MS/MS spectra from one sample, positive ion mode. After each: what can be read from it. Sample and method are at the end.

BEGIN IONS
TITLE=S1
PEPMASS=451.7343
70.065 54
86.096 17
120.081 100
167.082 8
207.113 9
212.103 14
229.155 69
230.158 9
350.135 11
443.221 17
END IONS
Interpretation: Fragments with one fitting formula: 167.082 C8H11N2O2+, 86.096 C5H12N+, 70.065 C4H8N+. Often a marker: 86.096 (leucine or isoleucine immonium), 70.065 (proline immonium); isomers are possible. RT 5.6 min.

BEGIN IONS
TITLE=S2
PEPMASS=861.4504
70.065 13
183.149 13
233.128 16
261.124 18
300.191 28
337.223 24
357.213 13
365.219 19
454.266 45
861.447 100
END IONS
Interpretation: Main product ions: 300.191 C14H26N3O4+, 261.124 C14H17N2O3+, 233.128 C13H17N2O2+, 70.065 C4H8N+. Tentative composition C44H61N8O10+. RT 5.9 min.

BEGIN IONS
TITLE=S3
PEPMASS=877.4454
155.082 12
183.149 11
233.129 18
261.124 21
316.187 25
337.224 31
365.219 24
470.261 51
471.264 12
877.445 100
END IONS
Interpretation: Assigned ions: 337.224 C17H29N4O3+, 261.124 C14H17N2O3+, 233.129 C13H17N2O2+. Ion C44H61N8O11+, likely [M+H]+ of C44H60N8O11; structure open. RT 5.6 min.

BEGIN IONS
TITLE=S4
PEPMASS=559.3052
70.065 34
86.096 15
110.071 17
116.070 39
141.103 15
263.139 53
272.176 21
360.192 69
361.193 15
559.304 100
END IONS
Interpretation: Fragments with one fitting formula: 141.103 C7H13N2O+, 116.070 C5H10NO2+, 110.071 C5H8N3+, 86.096 C5H12N+, 70.065 C4H8N+. Often a marker: 110.071 (histidine immonium), 86.096 (leucine or isoleucine immonium), 70.065 (proline immonium); isomers are possible. RT 6.0 min.

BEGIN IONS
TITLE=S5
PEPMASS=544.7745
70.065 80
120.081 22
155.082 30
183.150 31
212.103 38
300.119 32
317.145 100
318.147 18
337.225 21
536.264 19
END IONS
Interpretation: Fragments with one fitting formula: 70.065 C4H8N+. Often a marker: 70.065 (proline immonium); isomers are possible. RT 5.6 min.

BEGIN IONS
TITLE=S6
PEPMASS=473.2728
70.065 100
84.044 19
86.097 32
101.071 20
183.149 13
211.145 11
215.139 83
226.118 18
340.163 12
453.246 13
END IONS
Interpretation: Fragments with one fitting formula: 101.071 C4H9N2O+, 86.097 C5H12N+, 84.044 C4H6NO+, 70.065 C4H8N+. Often a marker: 86.097 (leucine or isoleucine immonium), 84.044 (glutamate or glutamine fragment), 70.065 (proline immonium); isomers are possible. RT 5.8 min.

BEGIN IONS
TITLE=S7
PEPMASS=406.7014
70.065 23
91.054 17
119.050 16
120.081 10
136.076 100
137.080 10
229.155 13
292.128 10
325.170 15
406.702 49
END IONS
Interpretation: Fragments with one fitting formula: 136.076 C8H10NO+, 91.054 C7H7+, 70.065 C4H8N+. Often a marker: 136.076 (tyrosine immonium), 91.054 (benzyl or tropylium), 70.065 (proline immonium); isomers are possible. RT 6.2 min.

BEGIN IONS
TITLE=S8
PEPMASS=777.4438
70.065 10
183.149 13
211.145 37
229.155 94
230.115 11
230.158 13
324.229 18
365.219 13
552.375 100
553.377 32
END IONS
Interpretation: Fragments with one fitting formula: 70.065 C4H8N+. RT 5.8 min.

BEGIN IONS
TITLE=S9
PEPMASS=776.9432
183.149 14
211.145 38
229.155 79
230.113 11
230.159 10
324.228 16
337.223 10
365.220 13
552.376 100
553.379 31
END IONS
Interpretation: No confident match or formula. RT 5.8 min.

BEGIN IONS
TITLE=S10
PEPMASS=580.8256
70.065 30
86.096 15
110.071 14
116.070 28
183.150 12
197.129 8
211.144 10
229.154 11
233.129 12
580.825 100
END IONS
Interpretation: Fragments with one fitting formula: 116.070 C5H10NO2+, 110.071 C5H8N3+, 86.096 C5H12N+, 70.065 C4H8N+. Often a marker: 110.071 (histidine immonium), 86.096 (leucine or isoleucine immonium), 70.065 (proline immonium); isomers are possible. RT 5.6 min.

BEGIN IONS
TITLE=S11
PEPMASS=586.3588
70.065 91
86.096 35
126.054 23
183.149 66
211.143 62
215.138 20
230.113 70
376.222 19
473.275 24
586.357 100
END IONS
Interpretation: Peaks explained: 230.113 C9H16N3O4+, 70.065 C4H8N+. [M+H]+ of C31H47N5O6; a weak lead is CC(C)CC(N)C(=O)NC(CC(C)C)C(=O)N1CCCC1C(=O)N1CCCC1C(=O)NC(Cc1ccccc1)C(=O)O or something close to it. Likely class: Polypeptides. RT 6.1 min.

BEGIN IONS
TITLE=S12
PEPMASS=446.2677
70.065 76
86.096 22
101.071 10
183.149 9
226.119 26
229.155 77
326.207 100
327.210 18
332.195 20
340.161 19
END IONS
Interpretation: Fragments with one fitting formula: 101.071 C4H9N2O+, 86.096 C5H12N+, 70.065 C4H8N+. Often a marker: 86.096 (leucine or isoleucine immonium), 70.065 (proline immonium); isomers are possible. RT 5.6 min.

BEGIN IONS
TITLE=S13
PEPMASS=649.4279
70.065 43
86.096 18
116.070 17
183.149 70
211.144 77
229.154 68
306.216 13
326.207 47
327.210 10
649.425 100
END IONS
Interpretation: Fragments with one fitting formula: 86.096 C5H12N+, 70.065 C4H8N+. Often a marker: 86.096 (leucine or isoleucine immonium), 70.065 (proline immonium); isomers are possible. RT 6.1 min.

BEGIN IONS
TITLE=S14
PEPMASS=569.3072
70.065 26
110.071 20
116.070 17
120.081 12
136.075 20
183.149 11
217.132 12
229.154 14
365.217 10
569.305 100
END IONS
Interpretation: Fragments with one fitting formula: 110.071 C5H8N3+, 70.065 C4H8N+. Often a marker: 110.071 (histidine immonium), 70.065 (proline immonium); isomers are possible. RT 6.1 min.

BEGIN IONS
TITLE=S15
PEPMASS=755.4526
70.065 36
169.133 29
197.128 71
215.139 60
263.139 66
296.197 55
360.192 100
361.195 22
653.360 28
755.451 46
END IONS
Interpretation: Fragments with one fitting formula: 70.065 C4H8N+. Often a marker: 70.065 (proline immonium); isomers are possible. RT 6.2 min.

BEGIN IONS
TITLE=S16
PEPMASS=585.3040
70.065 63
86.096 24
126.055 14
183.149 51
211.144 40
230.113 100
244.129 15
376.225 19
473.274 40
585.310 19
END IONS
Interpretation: Fragments with one fitting formula: 126.055 C6H8NO2+, 86.096 C5H12N+, 70.065 C4H8N+. Often a marker: 86.096 (leucine or isoleucine immonium), 70.065 (proline immonium); isomers are possible. RT 6.1 min.

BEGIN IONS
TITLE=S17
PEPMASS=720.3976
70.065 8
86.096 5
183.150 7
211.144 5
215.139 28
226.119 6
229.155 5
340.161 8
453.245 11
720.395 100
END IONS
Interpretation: Fragments with one fitting formula: 86.096 C5H12N+, 70.065 C4H8N+. Often a marker: 86.096 (leucine or isoleucine immonium), 70.065 (proline immonium); isomers are possible. RT 6.0 min.

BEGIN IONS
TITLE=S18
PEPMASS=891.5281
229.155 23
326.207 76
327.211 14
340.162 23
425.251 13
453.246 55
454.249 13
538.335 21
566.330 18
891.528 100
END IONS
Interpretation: Peaks explained: 326.207 C16H28N3O4+, 229.155 C11H21N2O3+. [M+H]+ of C42H70N10O11; a weak lead is CCC(C)C(NC(=O)C(CC(N)=O)NC(=O)C(CCC(N)=O)NC(=O)C1CCCN1C(=O)C(N)CC(C)C)C(=O)N1CCCC1C(=O)N1CCCC1C(=O)NC(CC(C)C)C(=O)O or something close to it. RT 5.6 min.
Candidates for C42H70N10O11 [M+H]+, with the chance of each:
0.14 CCC(C)C(NC(=O)C(CC(N)=O)NC(=O)C(CCC(N)=O)NC(=O)C1CCCN1C(=O)C(N)CC(C)C)C(=O)N1CCCC1C(=O)N1CCCC1C(=O)NC(CC(C)C)C(=O)O
0.86 none of these

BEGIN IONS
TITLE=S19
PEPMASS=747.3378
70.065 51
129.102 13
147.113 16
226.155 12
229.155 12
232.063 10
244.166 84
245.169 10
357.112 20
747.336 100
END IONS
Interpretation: Fragments with one fitting formula: 147.113 C6H15N2O2+, 129.102 C6H13N2O+, 70.065 C4H8N+. Often a marker: 70.065 (proline immonium); isomers are possible. RT 5.6 min.

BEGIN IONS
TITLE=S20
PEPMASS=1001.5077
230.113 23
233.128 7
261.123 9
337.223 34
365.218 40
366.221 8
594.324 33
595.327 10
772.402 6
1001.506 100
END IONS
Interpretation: Main product ions: 261.123 C14H17N2O3+, 233.128 C13H17N2O2+, 230.113 C9H16N3O4+. [M+H]+ of C50H68N10O12; a weak lead is CCC(C)C(NC(=O)C1CCCN1C(=O)CNC(=O)C1CCCN1C(=O)C(Cc1ccccc1)NC(=O)C1CCCN1C(=O)C(N)Cc1ccc(O)cc1)C(=O)N1CCCC1C(=O)NC(CC(N)=O)C(=O)O or something close to it. Likely class: Carboxylic acids and derivatives. RT 5.9 min.
Candidates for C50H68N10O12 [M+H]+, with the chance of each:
0.38 CCC(C)C(NC(=O)C1CCCN1C(=O)CNC(=O)C1CCCN1C(=O)C(Cc1ccccc1)NC(=O)C1CCCN1C(=O)C(N)Cc1ccc(O)cc1)C(=O)N1CCCC1C(=O)NC(CC(N)=O)C(=O)O
0.62 none of these

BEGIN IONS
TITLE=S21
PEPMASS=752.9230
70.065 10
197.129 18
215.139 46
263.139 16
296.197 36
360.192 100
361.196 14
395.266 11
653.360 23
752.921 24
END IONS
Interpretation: Fragments with one fitting formula: 70.065 C4H8N+. RT 6.0 min.

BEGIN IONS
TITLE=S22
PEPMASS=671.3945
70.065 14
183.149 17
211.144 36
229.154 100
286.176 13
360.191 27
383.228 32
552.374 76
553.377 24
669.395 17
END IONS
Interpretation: Fragments with one fitting formula: 70.065 C4H8N+. RT 6.0 min.

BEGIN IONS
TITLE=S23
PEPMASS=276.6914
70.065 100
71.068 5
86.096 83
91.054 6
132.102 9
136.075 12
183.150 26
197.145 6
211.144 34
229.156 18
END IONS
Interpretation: Fragments with one fitting formula: 70.065 C4H8N+. Often a marker: 70.065 (proline immonium); isomers are possible. RT 6.1 min.

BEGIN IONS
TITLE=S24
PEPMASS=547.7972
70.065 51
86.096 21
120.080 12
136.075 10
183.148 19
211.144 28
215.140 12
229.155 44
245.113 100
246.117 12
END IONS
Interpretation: Fragments with one fitting formula: 86.096 C5H12N+, 70.065 C4H8N+. Often a marker: 86.096 (leucine or isoleucine immonium), 70.065 (proline immonium); isomers are possible. RT 6.0 min.

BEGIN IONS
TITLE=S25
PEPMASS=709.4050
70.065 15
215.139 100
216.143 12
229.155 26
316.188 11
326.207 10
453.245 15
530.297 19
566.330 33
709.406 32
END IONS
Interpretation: Fragments with one fitting formula: 70.065 C4H8N+. Often a marker: 70.065 (proline immonium); isomers are possible. RT 5.6 min.

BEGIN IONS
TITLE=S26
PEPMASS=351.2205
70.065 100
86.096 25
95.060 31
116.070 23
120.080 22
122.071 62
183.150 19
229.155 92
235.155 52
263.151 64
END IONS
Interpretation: Fragments with one fitting formula: 122.071 C6H8N3+, 116.070 C5H10NO2+, 95.060 C5H7N2+, 86.096 C5H12N+, 70.065 C4H8N+. Often a marker: 86.096 (leucine or isoleucine immonium), 70.065 (proline immonium); isomers are possible. RT 5.7 min.

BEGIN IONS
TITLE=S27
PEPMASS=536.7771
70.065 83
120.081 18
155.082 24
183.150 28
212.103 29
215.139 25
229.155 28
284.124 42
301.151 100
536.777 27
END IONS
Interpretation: Fragments with one fitting formula: 155.082 C7H11N2O2+, 70.065 C4H8N+. Often a marker: 70.065 (proline immonium); isomers are possible. RT 6.0 min.

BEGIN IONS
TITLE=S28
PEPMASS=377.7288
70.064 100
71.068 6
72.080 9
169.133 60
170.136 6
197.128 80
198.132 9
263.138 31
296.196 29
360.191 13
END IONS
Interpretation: Fragments with one fitting formula: 72.080 C4H10N+, 70.064 C4H8N+. Often a marker: 70.064 (proline immonium); isomers are possible. RT 6.0 min.

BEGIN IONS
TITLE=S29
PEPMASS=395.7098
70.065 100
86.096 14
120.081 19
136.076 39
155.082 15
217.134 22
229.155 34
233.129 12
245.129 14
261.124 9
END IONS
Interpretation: Fragments with one fitting formula: 155.082 C7H11N2O2+, 136.076 C8H10NO+, 86.096 C5H12N+, 70.065 C4H8N+. Often a marker: 136.076 (tyrosine immonium), 70.065 (proline immonium); isomers are possible. RT 6.2 min.

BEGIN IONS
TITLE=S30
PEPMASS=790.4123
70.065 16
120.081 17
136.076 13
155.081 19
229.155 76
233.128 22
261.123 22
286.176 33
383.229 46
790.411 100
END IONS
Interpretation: Fragment formulas: 286.176 C13H24N3O4+, 261.123 C14H17N2O3+, 229.155 C11H21N2O3+. [M+H]+ of C41H55N7O9; probably CCC(C)C(NC(=O)C1CCCN1C(=O)CNC(=O)C1CCCN1C(=O)C(Cc1ccccc1)NC(=O)C1CCCN1C(=O)C(N)Cc1ccc(O)cc1)C(=O)O or a near isomer. RT 5.6 min.
Candidates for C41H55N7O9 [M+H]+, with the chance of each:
0.73 CCC(C)C(NC(=O)C1CCCN1C(=O)CNC(=O)C1CCCN1C(=O)C(Cc1ccccc1)NC(=O)C1CCCN1C(=O)C(N)Cc1ccc(O)cc1)C(=O)O
0.27 none of these

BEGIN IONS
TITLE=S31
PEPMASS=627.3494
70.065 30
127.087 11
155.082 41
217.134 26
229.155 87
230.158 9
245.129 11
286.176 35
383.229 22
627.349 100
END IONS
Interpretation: Main product ions: 383.229 C18H31N4O5+, 286.176 C13H24N3O4+, 229.155 C11H21N2O3+, 217.134 C13H17N2O+, 155.082 C7H11N2O2+, 70.065 C4H8N+. [M+H]+ of C32H46N6O7; probably Isoleucine, L-prolyl-phenylalanyl-prolylglycyl-prolyl-, CCC(C)C(NC(=O)C1CCCN1C(=O)CNC(=O)C1CCCN1C(=O)C(Cc1ccccc1)NC(=O)C1CCCN1)C(=O)O or a near isomer. Likely class: Polypeptides. RT 5.6 min.
Candidates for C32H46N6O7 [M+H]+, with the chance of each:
0.70 Isoleucine, L-prolyl-phenylalanyl-prolylglycyl-prolyl-, CCC(C)C(NC(=O)C1CCCN1C(=O)CNC(=O)C1CCCN1C(=O)C(Cc1ccccc1)NC(=O)C1CCCN1)C(=O)O
0.03 CC(C)CC(NC(=O)C1CCCN1C(=O)CNC(=O)C1CCCN1C(=O)C(Cc1ccccc1)NC(=O)C1CCCN1)C(=O)O (in silico)
0.27 none of these

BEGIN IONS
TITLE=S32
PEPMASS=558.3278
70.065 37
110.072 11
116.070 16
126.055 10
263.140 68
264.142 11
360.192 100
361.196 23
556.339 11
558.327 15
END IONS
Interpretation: Fragment formulas: 360.192 C19H26N3O4+, 263.140 C14H19N2O3+, 126.055 C6H8NO2+, 116.070 C5H10NO2+, 110.072 C5H8N3+, 70.065 C4H8N+. [M+H]+ of C29H43N5O6; probably CC(C)C(N)C(=O)NC(C(=O)N1CCCC1C(=O)N1CCCC1C(=O)NC(Cc1ccccc1)C(=O)O)C(C)C or a near isomer. Likely class: Polypeptides. RT 5.7 min.
Candidates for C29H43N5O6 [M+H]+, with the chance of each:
0.77 CC(C)C(N)C(=O)NC(C(=O)N1CCCC1C(=O)N1CCCC1C(=O)NC(Cc1ccccc1)C(=O)O)C(C)C
0.23 none of these

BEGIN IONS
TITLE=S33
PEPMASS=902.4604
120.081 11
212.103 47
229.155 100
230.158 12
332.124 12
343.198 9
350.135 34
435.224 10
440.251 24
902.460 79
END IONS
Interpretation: Peaks explained: 350.135 C16H20N3O6+, 229.155 C11H21N2O3+, 212.103 C9H14N3O3+. [M+H]+ of C42H63N9O13; a weak lead is CCC(C)C(NC(=O)C1CCCN1C(=O)C(CC(N)=O)NC(=O)C1CCCN1C(=O)C(NC(=O)C(CC(=O)O)NC(=O)C(CO)NC(=O)C(N)Cc1ccccc1)C(C)CC)C(=O)O or something close to it. Likely class: Peptidomimetics. RT 5.6 min.
Candidates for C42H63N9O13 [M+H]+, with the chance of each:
0.15 CCC(C)C(NC(=O)C1CCCN1C(=O)C(CC(N)=O)NC(=O)C1CCCN1C(=O)C(NC(=O)C(CC(=O)O)NC(=O)C(CO)NC(=O)C(N)Cc1ccccc1)C(C)CC)C(=O)O
0.85 none of these

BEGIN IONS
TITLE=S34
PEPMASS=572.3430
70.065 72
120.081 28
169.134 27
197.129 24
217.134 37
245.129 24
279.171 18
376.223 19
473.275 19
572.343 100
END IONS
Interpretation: Assigned ions: 376.223 C20H30N3O4+, 245.129 C14H17N2O2+, 217.134 C13H17N2O+, 197.129 C10H17N2O2+, 169.134 C9H17N2O+, 70.065 C4H8N+. [M+H]+ of C30H45N5O6; a weak lead is CC(C)CC(NC(=O)C(Cc1ccccc1)NC(=O)C1CCCN1C(=O)C1CCCN1C(=O)C(N)C(C)C)C(=O)O or something close to it. Likely class: Polypeptides. RT 5.7 min.
Candidates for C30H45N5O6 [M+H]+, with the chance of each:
0.62 CC(C)CC(NC(=O)C(Cc1ccccc1)NC(=O)C1CCCN1C(=O)C1CCCN1C(=O)C(N)C(C)C)C(=O)O
0.38 none of these

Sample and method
Organism: Burkholderia
Instrument: impact
Preparation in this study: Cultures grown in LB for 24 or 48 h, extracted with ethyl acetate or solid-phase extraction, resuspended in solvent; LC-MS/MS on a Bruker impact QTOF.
Sample metadata: treatment: untreated control; medium: LB; extract: solid-phase extraction; strain: Burkholderia ambifaria H14274
Data set: Burkholderia trimethoprim LB
Repository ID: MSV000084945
